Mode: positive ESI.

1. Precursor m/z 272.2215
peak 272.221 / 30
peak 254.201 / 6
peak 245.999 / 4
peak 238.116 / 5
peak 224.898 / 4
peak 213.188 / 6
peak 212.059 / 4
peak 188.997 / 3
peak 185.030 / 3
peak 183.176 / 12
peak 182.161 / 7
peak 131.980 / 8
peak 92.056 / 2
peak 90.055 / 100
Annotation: Ion C15H30NO3+, likely [M+H]+ of C15H29NO3; structure open. Confidence 0.72. Retention 7.3 min.
Peaks: 90.055 C3H8NO2+; 272.221 C15H30NO3+ (precursor)

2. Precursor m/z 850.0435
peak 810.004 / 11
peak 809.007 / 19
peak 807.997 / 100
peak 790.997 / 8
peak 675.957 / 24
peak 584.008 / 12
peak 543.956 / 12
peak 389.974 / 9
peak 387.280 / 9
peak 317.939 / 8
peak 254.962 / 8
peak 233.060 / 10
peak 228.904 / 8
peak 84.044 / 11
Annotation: Losses from the precursor: C3H6 to 807.997. Formula: undetermined. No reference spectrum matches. Retention 7.3 min.

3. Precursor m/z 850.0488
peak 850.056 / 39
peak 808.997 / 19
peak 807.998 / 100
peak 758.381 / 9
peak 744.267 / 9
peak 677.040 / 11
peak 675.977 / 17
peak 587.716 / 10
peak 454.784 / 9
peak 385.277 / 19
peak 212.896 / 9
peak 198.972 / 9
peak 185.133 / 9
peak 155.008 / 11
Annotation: Losses from the precursor: C3H6 to 807.998. Formula: undetermined. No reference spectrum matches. Retention 8.5 min.

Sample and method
Instrument: maXis
Run type: blank
Title: CalTech murine model autism study
Keywords: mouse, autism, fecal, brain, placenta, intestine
